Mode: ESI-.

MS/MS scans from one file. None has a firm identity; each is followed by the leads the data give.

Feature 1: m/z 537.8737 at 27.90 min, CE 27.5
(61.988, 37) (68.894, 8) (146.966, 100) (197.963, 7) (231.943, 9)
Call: Likely inorganic or metal-containing ion. Estimated probability 0.65.

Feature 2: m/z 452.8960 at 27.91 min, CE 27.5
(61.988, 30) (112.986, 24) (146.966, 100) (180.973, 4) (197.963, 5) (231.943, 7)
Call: Likely inorganic or metal-containing ion. Estimated probability 0.65.

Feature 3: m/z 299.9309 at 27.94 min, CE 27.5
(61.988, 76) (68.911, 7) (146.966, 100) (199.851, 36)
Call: Likely inorganic or metal-containing ion. Estimated probability 0.65.

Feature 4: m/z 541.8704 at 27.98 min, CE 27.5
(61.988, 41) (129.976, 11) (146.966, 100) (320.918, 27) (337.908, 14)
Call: Likely inorganic or metal-containing ion. Estimated probability 0.65.

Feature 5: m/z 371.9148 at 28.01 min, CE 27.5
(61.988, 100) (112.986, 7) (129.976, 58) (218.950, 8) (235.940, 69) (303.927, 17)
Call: Likely inorganic or metal-containing ion. Estimated probability 0.65.

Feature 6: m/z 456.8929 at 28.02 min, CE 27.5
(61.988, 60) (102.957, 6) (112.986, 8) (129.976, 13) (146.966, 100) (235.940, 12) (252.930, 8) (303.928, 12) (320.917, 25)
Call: Likely inorganic or metal-containing ion. Estimated probability 0.65.

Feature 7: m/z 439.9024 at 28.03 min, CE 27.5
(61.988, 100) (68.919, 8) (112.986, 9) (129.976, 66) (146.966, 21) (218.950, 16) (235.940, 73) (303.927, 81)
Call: Likely inorganic or metal-containing ion. Estimated probability 0.65.

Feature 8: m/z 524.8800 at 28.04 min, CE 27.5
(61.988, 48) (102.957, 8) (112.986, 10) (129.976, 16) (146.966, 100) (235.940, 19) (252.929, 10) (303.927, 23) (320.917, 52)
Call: Likely inorganic or metal-containing ion. Estimated probability 0.65.

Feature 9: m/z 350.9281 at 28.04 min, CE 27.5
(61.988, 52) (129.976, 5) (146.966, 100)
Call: Likely inorganic or metal-containing ion. Estimated probability 0.65.

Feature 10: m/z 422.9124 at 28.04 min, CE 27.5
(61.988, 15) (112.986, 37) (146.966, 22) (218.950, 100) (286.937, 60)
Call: Likely inorganic or metal-containing ion. Estimated probability 0.65.

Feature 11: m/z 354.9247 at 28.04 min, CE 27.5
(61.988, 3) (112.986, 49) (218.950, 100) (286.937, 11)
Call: Likely inorganic or metal-containing ion. Estimated probability 0.65.

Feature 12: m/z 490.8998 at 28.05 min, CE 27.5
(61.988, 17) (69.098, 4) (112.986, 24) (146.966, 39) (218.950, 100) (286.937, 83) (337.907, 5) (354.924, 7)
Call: Likely inorganic or metal-containing ion. Estimated probability 0.80.

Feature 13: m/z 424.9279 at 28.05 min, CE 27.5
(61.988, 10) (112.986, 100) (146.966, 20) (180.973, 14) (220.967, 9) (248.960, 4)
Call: Likely salt cluster ion: C6H7O13Na6-. Estimated probability 0.91.

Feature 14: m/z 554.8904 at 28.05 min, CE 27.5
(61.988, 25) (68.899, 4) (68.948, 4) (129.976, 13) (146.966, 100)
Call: Likely inorganic or metal-containing ion. Estimated probability 0.65.

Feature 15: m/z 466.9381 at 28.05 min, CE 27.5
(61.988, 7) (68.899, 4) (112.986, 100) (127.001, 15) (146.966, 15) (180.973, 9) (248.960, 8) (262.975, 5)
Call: Likely inorganic or metal-containing ion. Estimated probability 0.65.

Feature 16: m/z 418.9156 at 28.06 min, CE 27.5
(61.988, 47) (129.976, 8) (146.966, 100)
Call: Likely inorganic or metal-containing ion. Estimated probability 0.65.

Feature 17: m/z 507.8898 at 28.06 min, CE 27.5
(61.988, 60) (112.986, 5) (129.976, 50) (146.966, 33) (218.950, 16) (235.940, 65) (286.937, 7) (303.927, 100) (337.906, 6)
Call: Likely inorganic or metal-containing ion. Estimated probability 0.65.

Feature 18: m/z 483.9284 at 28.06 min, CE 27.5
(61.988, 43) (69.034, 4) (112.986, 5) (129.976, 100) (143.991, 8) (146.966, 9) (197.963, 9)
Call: Likely inorganic or metal-containing ion. Estimated probability 0.65.

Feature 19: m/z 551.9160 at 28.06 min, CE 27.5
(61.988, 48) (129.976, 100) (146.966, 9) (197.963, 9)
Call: Likely inorganic or metal-containing ion. Estimated probability 0.65.

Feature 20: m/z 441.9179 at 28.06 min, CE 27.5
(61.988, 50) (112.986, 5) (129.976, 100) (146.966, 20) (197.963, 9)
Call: Likely inorganic or metal-containing ion. Estimated probability 0.65.

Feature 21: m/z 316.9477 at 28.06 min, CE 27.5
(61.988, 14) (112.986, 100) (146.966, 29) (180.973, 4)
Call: Likely inorganic or metal-containing ion. Estimated probability 0.80.

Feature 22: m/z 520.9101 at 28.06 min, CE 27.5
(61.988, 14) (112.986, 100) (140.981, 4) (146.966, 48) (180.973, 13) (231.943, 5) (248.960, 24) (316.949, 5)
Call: Likely inorganic or metal-containing ion. Estimated probability 0.80.

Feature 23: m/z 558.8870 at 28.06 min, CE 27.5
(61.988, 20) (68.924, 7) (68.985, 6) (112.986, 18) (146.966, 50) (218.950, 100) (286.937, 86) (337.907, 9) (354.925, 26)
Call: Likely inorganic or metal-containing ion. Estimated probability 0.80.

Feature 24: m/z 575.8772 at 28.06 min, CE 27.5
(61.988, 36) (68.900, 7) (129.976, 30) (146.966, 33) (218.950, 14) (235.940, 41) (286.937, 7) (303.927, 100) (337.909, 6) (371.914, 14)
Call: Likely inorganic or metal-containing ion. Estimated probability 0.65.

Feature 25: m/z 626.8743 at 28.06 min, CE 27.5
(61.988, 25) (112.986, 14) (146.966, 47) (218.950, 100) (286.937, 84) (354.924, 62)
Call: Likely inorganic or metal-containing ion. Estimated probability 0.80.

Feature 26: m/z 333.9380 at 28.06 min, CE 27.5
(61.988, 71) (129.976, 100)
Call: Likely salt cluster ion: C4H4NO11Na4-. Estimated probability 0.94.

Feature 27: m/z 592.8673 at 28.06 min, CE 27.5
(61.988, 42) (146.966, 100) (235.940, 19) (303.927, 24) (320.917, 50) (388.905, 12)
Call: Likely inorganic or metal-containing ion. Estimated probability 0.80.

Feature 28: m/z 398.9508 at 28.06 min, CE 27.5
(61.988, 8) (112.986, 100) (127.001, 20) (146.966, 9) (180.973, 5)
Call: Likely inorganic or metal-containing ion. Estimated probability 0.65.

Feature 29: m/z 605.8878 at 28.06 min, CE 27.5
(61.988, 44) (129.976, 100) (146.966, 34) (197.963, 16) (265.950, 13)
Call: Likely inorganic or metal-containing ion. Estimated probability 0.65.
